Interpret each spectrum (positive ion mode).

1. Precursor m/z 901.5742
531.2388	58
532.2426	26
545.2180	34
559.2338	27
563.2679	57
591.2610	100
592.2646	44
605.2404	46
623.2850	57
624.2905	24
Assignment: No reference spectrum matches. No formula scored well. RT 364 s.

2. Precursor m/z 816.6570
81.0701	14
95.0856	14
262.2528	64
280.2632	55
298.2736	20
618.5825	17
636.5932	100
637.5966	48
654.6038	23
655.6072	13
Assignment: C46H90NO10+; most likely C46H89NO10 as [M+H]+. No structure assigned. Confidence 0.85. RT 364 s.
Peak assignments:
- 81.0701 C6H9+
- 95.0856 C7H11+
- 262.2528 C18H32N+
- 280.2632 C18H34NO+
- 298.2736 C18H36NO2+
- 618.5825 C40H76NO3+
- 636.5932 C40H78NO4+
- 654.6038 C40H80NO5+

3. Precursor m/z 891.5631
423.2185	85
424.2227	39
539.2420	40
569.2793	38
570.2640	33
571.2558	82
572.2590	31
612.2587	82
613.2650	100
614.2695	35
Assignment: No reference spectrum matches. No formula scored well. RT 365 s.

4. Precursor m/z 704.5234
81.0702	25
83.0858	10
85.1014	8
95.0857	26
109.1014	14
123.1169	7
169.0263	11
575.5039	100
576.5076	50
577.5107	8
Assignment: Tentatively CCCCC=CCC=CCCCCCCCC(=O)OC(COC(=O)CCCCCCCCCCCCCCCC)COP(=O)(O)OC or a related isomer (C38H71O8P, [M+NH4]+). Confidence 0.52. RT 366 s.
Peak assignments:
- 81.0702 C6H9+
- 83.0858 C6H11+
- 85.1014 C6H13+
- 95.0857 C7H11+
- 109.1014 C8H13+
- 123.1169 C9H15+
- 169.0263 C4H10O5P+
- 575.5039 C37H67O4+
Structure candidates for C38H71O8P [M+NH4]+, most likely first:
- 0.30 CCCCCC=CCC=CCCCCCCCC(=O)OC(COC(=O)CCCCCCCCCCCCCCC)COP(=O)(O)OC
- 0.04 CCCCC=CCC=CCCCCCCCC(=O)OC(COC(=O)CCCCCCCCCCCCCCCC)COP(=O)(O)OC
- 0.66 not listed

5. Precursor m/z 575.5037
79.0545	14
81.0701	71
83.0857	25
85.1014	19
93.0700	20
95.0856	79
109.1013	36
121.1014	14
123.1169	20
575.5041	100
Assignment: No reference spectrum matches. Candidate ion formulas, none certain: C37H67O4+ (90% of fragment height). Assuming C37H67O4+: main product ions: 123.1169 C9H15+, 121.1014 C9H13+, 109.1013 C8H13+, 95.0856 C7H11+, 93.0700 C7H9+, 85.1014 C6H13+, 83.0857 C6H11+, 81.0701 C6H9+, 79.0545 C6H7+. RT 367 s.

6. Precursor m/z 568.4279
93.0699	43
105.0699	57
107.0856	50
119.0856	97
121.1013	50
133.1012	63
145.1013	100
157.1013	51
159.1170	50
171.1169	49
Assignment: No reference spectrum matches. Candidate ion formulas, none certain: C36H59NO2P+ (100% of fragment height). Small ions: 171.1169 C13H15+, 159.1170 C12H15+, 157.1013 C12H13+, 145.1013 C11H13+, 133.1012 C10H13+, 121.1013 C9H13+, 119.0856 C9H11+, 107.0856 C8H11+, 105.0699 C8H9+, 93.0699 C7H9+. RT 368 s.

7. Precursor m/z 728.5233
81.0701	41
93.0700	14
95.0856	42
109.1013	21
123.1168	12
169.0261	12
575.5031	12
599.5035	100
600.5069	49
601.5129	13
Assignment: [M+NH4]+ of C40H71O8P; probably CCCCCC=CCC=CCCCCCCCC(=O)OCC(COP(=O)(O)OC)OC(=O)CCCCCCCC=CCC=CCCCCC or a near isomer. Confidence 0.72. RT 370 s.
Peak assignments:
- 81.0701 C6H9+
- 93.0700 C7H9+
- 95.0856 C7H11+
- 109.1013 C8H13+
- 123.1168 C9H15+
- 169.0261 C4H10O5P+
- 575.5031 C37H67O4+
- 599.5035 C39H67O4+
Structure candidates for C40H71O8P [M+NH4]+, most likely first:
- 0.72 CCCCCC=CCC=CCCCCCCCC(=O)OCC(COP(=O)(O)OC)OC(=O)CCCCCCCC=CCC=CCCCCC
- 0.03 CCC=CCC=CCC=CCCCCCCCCCC(=O)OC(COC(=O)CCCCCCCC=CCCCCCC)COP(=O)(O)OC
- 0.25 not listed

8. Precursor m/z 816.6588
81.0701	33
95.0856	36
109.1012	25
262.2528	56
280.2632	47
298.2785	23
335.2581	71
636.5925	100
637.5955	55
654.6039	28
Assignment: C46H90NO10+; most likely C46H89NO10 as [M+H]+. No structure assigned. A better scan would help confirm this. Confidence 0.77. RT 371 s.
Peak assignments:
- 81.0701 C6H9+
- 95.0856 C7H11+
- 109.1012 C8H13+
- 262.2528 C18H32N+
- 280.2632 C18H34NO+
- 335.2581 C21H35O3+
- 636.5925 C40H78NO4+
- 637.5955 C44H77O2+
- 654.6039 C40H80NO5+

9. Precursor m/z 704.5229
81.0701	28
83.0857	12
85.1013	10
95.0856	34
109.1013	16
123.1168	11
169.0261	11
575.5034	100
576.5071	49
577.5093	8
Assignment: Tentatively CCCCCC=CCC=CCCCCCCCC(=O)OC(COC(=O)CCCCCCCCCCCCCCC)COP(=O)(O)OC or a related isomer (C38H71O8P, [M+NH4]+). Confidence 0.54. RT 372 s.
Peak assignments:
- 81.0701 C6H9+
- 83.0857 C6H11+
- 85.1013 C6H13+
- 95.0856 C7H11+
- 109.1013 C8H13+
- 123.1168 C9H15+
- 169.0261 C4H10O5P+
- 575.5034 C37H67O4+
Structure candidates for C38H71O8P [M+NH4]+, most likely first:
- 0.54 CCCCCC=CCC=CCCCCCCCC(=O)OC(COC(=O)CCCCCCCCCCCCCCC)COP(=O)(O)OC
- 0.04 CCCCCC=CCC=CCCCCCCCC(=O)OCC(COP(=O)(O)OC)OC(=O)CCCCCCCCCCCCCCC (in silico)
- 0.03 CCCCCC=CCCCCCCCC(=O)OCC(COP(=O)(O)OC)OC(=O)CCCCCCCC=CCCCCCCCCC
- 0.39 not listed

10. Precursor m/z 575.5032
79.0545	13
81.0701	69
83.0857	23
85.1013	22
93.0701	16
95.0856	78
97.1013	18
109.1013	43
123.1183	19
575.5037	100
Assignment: Best ion formula, uncertain: C37H67O4+. The call may need more than this one scan. Confidence 0.65. RT 373 s.
Peak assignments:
- 79.0545 C6H7+
- 81.0701 C6H9+
- 83.0857 C6H11+
- 85.1013 C6H13+
- 93.0701 C7H9+
- 95.0856 C7H11+
- 97.1013 C7H13+
- 109.1013 C8H13+
- 575.5037 precursor

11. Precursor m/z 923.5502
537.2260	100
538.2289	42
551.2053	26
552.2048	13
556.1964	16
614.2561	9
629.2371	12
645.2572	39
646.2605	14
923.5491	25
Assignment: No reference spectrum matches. No formula scored well. RT 373 s.

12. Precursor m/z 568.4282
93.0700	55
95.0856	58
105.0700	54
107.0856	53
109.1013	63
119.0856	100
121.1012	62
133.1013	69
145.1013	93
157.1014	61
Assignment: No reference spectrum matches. No formula scored well. Small ions: 157.1014 C12H13+, 145.1013 C11H13+, 133.1013 C10H13+, 121.1012 C9H13+, 119.0856 C9H11+, 109.1013 C8H13+, 107.0856 C8H11+, 105.0700 C8H9+, 95.0856 C7H11+, 93.0700 C7H9+. RT 374 s.

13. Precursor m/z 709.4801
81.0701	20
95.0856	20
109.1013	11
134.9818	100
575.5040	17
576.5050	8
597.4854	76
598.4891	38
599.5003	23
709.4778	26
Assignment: C38H71NaO8P+; most likely C38H71O8P as [M+Na]+. No structure assigned. Class: Glycerophospholipids. Confidence 0.96. RT 375 s.
Peak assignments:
- 81.0701 C6H9+
- 95.0856 C7H11+
- 109.1013 C8H13+
- 134.9818 CH5NaO4P+
- 599.5003 C37H68NaO4+
- 709.4778 precursor
Structure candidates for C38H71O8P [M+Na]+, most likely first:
- 0.18 CCCCCC=CCC=CCCCCCCCC(=O)OC(COC(=O)CCCCCCCCCCCCCCC)COP(=O)(O)OC
- 0.04 CCCCCCC=CCC=CCCCCCCCC(=O)OC(COC(=O)CCCCCCCCCCCCCC)COP(=O)(O)OC
- 0.03 CCCCC=CCC=CCCCCCCCC(=O)OC(COC(=O)CCCCCCCCCCCCCCCC)COP(=O)(O)OC
- 0.03 CCCCCC=CCC=CCCCCCCCCCC(=O)OC(COC(=O)CCCCCCCCCCCCC)COP(=O)(O)OC
- 0.03 CCCCCC=CCC=CCCCCCCCC(=O)OCC(COP(=O)(O)OC)OC(=O)CCCCCCCCCCCCCCC (in silico)
- 0.69 not listed

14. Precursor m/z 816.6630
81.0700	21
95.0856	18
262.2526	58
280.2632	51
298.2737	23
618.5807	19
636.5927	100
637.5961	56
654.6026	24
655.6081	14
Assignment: C46H90NO10+; most likely C46H89NO10 as [M+H]+. No structure assigned. Confidence 0.84. RT 376 s.
Peak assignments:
- 81.0700 C6H9+
- 95.0856 C7H11+
- 262.2526 C18H32N+
- 280.2632 C18H34NO+
- 298.2737 C18H36NO2+
- 618.5807 C40H76NO3+
- 636.5927 C40H78NO4+
- 637.5961 C44H77O2+
- 654.6026 C40H80NO5+

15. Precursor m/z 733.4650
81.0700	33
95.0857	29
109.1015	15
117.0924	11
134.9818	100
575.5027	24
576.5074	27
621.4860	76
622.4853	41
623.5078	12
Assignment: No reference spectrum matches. No formula scored well. Small ions: 109.1015 C8H13+, 95.0857 C7H11+, 81.0700 C6H9+. RT 378 s.

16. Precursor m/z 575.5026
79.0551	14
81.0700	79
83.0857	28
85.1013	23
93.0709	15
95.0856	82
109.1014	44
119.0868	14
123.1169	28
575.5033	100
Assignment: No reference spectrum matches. No formula scored well. Small ions: 123.1169 C9H15+, 109.1014 C8H13+, 95.0856 C7H11+, 93.0709 C7H9+, 85.1013 C6H13+, 83.0857 C6H11+, 81.0700 C6H9+, 79.0551 C6H7+. RT 380 s.

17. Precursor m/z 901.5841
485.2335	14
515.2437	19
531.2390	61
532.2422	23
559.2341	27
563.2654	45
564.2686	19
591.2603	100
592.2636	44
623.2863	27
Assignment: C56H77N4O6+; most likely C56H76N4O6 as [M+H]+. No structure assigned. Confidence 0.74. RT 381 s.
Peak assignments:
- 531.2390 C33H31N4O3+
- 559.2341 C34H31N4O4+
- 563.2654 C34H35N4O4+
- 591.2603 C35H35N4O5+
- 623.2863 C36H39N4O6+
Structure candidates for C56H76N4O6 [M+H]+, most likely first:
- 0.19 C=CC1=C(C)C2=NC1=CC1=NC(=CC3=C(C)C4=C(O)C(OC)(C(=O)OC)C(=C5NC(=C2)C(C)C5CCC(=O)OCC=C(C)CCCC(C)CCCC(C)CCCC(C)C)C4=N3)C(CC)=C1C
- 0.81 not listed

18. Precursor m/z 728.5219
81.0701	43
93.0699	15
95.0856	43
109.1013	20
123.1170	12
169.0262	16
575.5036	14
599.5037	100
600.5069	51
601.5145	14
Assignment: [M+NH4]+ of C40H71O8P; probably CCCCCC=CCC=CCCCCCCCC(=O)OCC(COP(=O)(O)OC)OC(=O)CCCCCCCC=CCC=CCCCCC or a near isomer. Confidence 0.72. RT 381 s.
Peak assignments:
- 81.0701 C6H9+
- 93.0699 C7H9+
- 95.0856 C7H11+
- 109.1013 C8H13+
- 123.1170 C9H15+
- 169.0262 C4H10O5P+
- 575.5036 C37H67O4+
- 599.5037 C39H67O4+
Structure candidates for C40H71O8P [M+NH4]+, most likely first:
- 0.72 CCCCCC=CCC=CCCCCCCCC(=O)OCC(COP(=O)(O)OC)OC(=O)CCCCCCCC=CCC=CCCCCC
- 0.03 CCC=CCC=CCC=CCCCCCCCCCC(=O)OC(COC(=O)CCCCCCCC=CCCCCCC)COP(=O)(O)OC
- 0.25 not listed

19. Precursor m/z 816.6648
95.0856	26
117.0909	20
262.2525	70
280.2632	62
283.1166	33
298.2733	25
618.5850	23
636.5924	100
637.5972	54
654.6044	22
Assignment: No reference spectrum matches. No formula scored well. Small ions: 95.0856 C7H11+. RT 382 s.

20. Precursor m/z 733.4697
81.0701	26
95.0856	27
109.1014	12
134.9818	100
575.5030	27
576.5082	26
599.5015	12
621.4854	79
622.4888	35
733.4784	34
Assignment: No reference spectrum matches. No formula scored well. Small ions: 109.1014 C8H13+, 95.0856 C7H11+, 81.0701 C6H9+. RT 384 s.

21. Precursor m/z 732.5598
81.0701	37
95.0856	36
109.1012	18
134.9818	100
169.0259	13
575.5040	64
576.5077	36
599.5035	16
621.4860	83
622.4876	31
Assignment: Best ion formula, uncertain: C40H79NO8P+. Confidence 0.76. RT 384 s.
Peak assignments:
- 81.0701 C6H9+
- 95.0856 C7H11+
- 109.1012 C8H13+
- 169.0259 C4H10O5P+
- 575.5040 C37H67O4+
- 599.5035 C39H67O4+
- 621.4860 C34H70O7P+

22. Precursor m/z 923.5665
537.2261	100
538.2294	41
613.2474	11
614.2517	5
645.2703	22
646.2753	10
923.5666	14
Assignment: Best ion formula, uncertain: C56H76N4NaO6+. Another ion of the same compound would help confirm this. Confidence 0.73. RT 385 s.
Peak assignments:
- 613.2474 C37H36NNaO6+•
- 923.5666 precursor

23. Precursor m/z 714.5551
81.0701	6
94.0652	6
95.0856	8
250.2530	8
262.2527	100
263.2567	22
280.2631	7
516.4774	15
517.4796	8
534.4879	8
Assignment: Tentatively the lipid HexCer 34:2;O3 (C40H75NO9, [M+H]+). Confidence 0.57. RT 385 s.
Peak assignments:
- 81.0701 C6H9+
- 94.0652 C6H8N+
- 95.0856 C7H11+
- 250.2530 C17H32N+
- 262.2527 C18H32N+
- 280.2631 C18H34NO+
- 516.4774 C34H62NO2+
- 534.4879 C34H64NO3+

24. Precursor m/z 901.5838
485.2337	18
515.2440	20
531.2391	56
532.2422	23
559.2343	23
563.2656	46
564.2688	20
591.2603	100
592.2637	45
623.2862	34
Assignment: C56H77N4O6+; most likely C56H76N4O6 as [M+H]+. No structure assigned. Confidence 0.74. RT 387 s.
Peak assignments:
- 531.2391 C33H31N4O3+
- 559.2343 C34H31N4O4+
- 563.2656 C34H35N4O4+
- 591.2603 C35H35N4O5+
- 623.2862 C36H39N4O6+
Structure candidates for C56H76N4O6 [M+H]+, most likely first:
- 0.19 C=CC1=C(C)C2=NC1=CC1=NC(=CC3=C(C)C4=C(O)C(OC)(C(=O)OC)C(=C5NC(=C2)C(C)C5CCC(=O)OCC=C(C)CCCC(C)CCCC(C)CCCC(C)C)C4=N3)C(CC)=C1C
- 0.81 not listed

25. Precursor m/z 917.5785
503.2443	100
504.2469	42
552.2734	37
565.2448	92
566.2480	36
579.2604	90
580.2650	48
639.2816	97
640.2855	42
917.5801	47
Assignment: Best ion formula, uncertain: C56H77N4O7+. Confidence 0.54. RT 387 s.
Peak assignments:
- 565.2448 C33H33N4O5+
- 579.2604 C34H35N4O5+
- 580.2650 C34H36N4O5+•
- 639.2816 C36H39N4O7+
- 917.5801 precursor
Structure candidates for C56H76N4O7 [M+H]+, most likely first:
- 0.27 C=Cc1c(C)c2cc3nc(c4c5nc(cc6[nH]c(cc1[nH]2)c(C)c6CC)C(C)=C5C(=O)OC4(OC)C(=O)OC)C(CCC(=O)OCC=C(C)CCCC(C)CCCC(C)CCCC(C)C)C3C
- 0.04 C=Cc1c2[nH]c(c1C)C=C1N=C(C(=C(O)C(=O)OC)C3=NC(=CC4=NC(=C2)C(C)=C4CC)C(C)=C3C(=O)OC)C(CCC(=O)OCC=C(C)CCCC(C)CCCC(C)CCCC(C)C)C1C
- 0.69 not listed

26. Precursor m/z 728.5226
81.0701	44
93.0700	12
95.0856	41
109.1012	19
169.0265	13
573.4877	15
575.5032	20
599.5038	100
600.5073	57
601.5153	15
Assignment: [M+NH4]+ of C40H71O8P; probably CCCCCC=CCC=CCCCCCCCC(=O)OCC(COP(=O)(O)OC)OC(=O)CCCCCCCC=CCC=CCCCCC or a near isomer. Confidence 0.71. RT 387 s.
Peak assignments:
- 81.0701 C6H9+
- 93.0700 C7H9+
- 95.0856 C7H11+
- 109.1012 C8H13+
- 169.0265 C4H10O5P+
- 573.4877 C37H65O4+
- 575.5032 C37H67O4+
- 599.5038 C39H67O4+
Structure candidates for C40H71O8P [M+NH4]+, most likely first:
- 0.71 CCCCCC=CCC=CCCCCCCCC(=O)OCC(COP(=O)(O)OC)OC(=O)CCCCCCCC=CCC=CCCCCC
- 0.03 CCC=CCC=CCC=CCCCCCCCCCC(=O)OC(COC(=O)CCCCCCCC=CCCCCCC)COP(=O)(O)OC
- 0.26 not listed

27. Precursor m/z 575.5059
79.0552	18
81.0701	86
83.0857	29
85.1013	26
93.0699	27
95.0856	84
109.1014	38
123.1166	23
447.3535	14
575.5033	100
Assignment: C37H67O4+; most likely C37H68O5 as [M+H-H2O]+. No structure assigned. Class: Glycerolipids. Confidence 0.92. RT 388 s.
Peak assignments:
- 79.0552 C6H7+
- 81.0701 C6H9+
- 83.0857 C6H11+
- 85.1013 C6H13+
- 93.0699 C7H9+
- 95.0856 C7H11+
- 109.1014 C8H13+
- 123.1166 C9H15+
- 575.5033 precursor

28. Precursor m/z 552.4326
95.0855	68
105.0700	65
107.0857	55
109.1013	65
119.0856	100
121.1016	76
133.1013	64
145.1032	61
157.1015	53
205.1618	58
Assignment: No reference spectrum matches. No formula scored well. Small ions: 157.1015 C12H13+, 133.1013 C10H13+, 121.1016 C9H13+, 119.0856 C9H11+, 109.1013 C8H13+, 107.0857 C8H11+, 105.0700 C8H9+, 95.0855 C7H11+. RT 389 s.

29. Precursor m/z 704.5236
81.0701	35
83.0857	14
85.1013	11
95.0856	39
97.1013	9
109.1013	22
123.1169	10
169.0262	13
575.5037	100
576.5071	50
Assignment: Tentatively CCCCCC=CCC=CCCCCCCCC(=O)OC(COC(=O)CCCCCCCCCCCCCCC)COP(=O)(O)OC or a related isomer (C38H71O8P, [M+NH4]+). Class: Glycerophospholipids. Confidence 0.54. RT 390 s.
Peak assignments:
- 81.0701 C6H9+
- 83.0857 C6H11+
- 85.1013 C6H13+
- 95.0856 C7H11+
- 97.1013 C7H13+
- 109.1013 C8H13+
- 123.1169 C9H15+
- 169.0262 C4H10O5P+
- 575.5037 C37H67O4+
Structure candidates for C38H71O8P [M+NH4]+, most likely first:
- 0.54 CCCCCC=CCC=CCCCCCCCC(=O)OC(COC(=O)CCCCCCCCCCCCCCC)COP(=O)(O)OC
- 0.04 CCCCCC=CCC=CCCCCCCCC(=O)OCC(COP(=O)(O)OC)OC(=O)CCCCCCCCCCCCCCC (in silico)
- 0.03 CCCCCC=CCCCCCCCC(=O)OCC(COP(=O)(O)OC)OC(=O)CCCCCCCC=CCCCCCCCCC
- 0.39 not listed

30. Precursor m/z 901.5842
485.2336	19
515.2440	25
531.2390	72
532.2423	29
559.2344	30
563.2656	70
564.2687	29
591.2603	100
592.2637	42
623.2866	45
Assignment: C56H77N4O6+; most likely C56H76N4O6 as [M+H]+. No structure assigned. Confidence 0.74. RT 393 s.
Peak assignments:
- 531.2390 C33H31N4O3+
- 559.2344 C34H31N4O4+
- 563.2656 C34H35N4O4+
- 591.2603 C35H35N4O5+
- 623.2866 C36H39N4O6+
Structure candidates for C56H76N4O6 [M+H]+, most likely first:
- 0.19 C=CC1=C(C)C2=NC1=CC1=NC(=CC3=C(C)C4=C(O)C(OC)(C(=O)OC)C(=C5NC(=C2)C(C)C5CCC(=O)OCC=C(C)CCCC(C)CCCC(C)CCCC(C)C)C4=N3)C(CC)=C1C
- 0.81 not listed

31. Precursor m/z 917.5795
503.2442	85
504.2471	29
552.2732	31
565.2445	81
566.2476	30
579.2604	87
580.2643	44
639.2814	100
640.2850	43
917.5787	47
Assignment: Best ion formula, uncertain: C56H77N4O7+. Confidence 0.54. RT 393 s.
Peak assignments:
- 565.2445 C33H33N4O5+
- 579.2604 C34H35N4O5+
- 639.2814 C36H39N4O7+
- 917.5787 precursor
Structure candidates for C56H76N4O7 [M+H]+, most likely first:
- 0.27 C=Cc1c(C)c2cc3nc(c4c5nc(cc6[nH]c(cc1[nH]2)c(C)c6CC)C(C)=C5C(=O)OC4(OC)C(=O)OC)C(CCC(=O)OCC=C(C)CCCC(C)CCCC(C)CCCC(C)C)C3C
- 0.04 C=Cc1c2[nH]c(c1C)C=C1N=C(C(=C(O)C(=O)OC)C3=NC(=CC4=NC(=C2)C(C)=C4CC)C(C)=C3C(=O)OC)C(CCC(=O)OCC=C(C)CCCC(C)CCCC(C)CCCC(C)C)C1C
- 0.69 not listed

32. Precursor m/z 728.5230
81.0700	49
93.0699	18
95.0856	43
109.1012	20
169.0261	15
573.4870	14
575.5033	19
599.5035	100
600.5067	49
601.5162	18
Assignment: [M+NH4]+ of C40H71O8P; probably CCCCCC=CCC=CCCCCCCCC(=O)OCC(COP(=O)(O)OC)OC(=O)CCCCCCCC=CCC=CCCCCC or a near isomer. Confidence 0.71. RT 394 s.
Peak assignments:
- 81.0700 C6H9+
- 93.0699 C7H9+
- 95.0856 C7H11+
- 109.1012 C8H13+
- 169.0261 C4H10O5P+
- 573.4870 C37H65O4+
- 575.5033 C37H67O4+
- 599.5035 C39H67O4+
- 601.5162 C39H69O4+
Structure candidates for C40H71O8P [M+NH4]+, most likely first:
- 0.71 CCCCCC=CCC=CCCCCCCCC(=O)OCC(COP(=O)(O)OC)OC(=O)CCCCCCCC=CCC=CCCCCC
- 0.03 CCC=CCC=CCC=CCCCCCCCCCC(=O)OC(COC(=O)CCCCCCCC=CCCCCCC)COP(=O)(O)OC
- 0.26 not listed

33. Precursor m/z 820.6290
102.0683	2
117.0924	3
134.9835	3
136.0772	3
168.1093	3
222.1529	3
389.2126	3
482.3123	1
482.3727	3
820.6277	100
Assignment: Composition C46H87NNaO9+; not identified further. Another ion of the same compound would help confirm this. RT 394 s.

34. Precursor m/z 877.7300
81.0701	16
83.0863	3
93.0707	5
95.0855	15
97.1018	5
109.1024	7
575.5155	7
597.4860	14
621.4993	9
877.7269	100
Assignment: Best ion formula, uncertain: C57H97O6+. Confidence 0.82. RT 396 s.
Peak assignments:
- 81.0701 C6H9+
- 83.0863 C6H11+
- 93.0707 C7H9+
- 95.0855 C7H11+
- 97.1018 C7H13+
- 575.5155 C41H67O+
- 597.4860 C39H65O4+
- 877.7269 precursor

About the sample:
Species: Zea mays
Instrument: Q-Exactive
Study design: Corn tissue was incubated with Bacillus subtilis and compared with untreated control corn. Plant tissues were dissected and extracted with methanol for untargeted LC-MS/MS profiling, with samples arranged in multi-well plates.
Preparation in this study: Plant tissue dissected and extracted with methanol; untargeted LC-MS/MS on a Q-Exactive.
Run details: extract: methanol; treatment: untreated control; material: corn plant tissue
Data set: Corn-Bacillus Interaction V
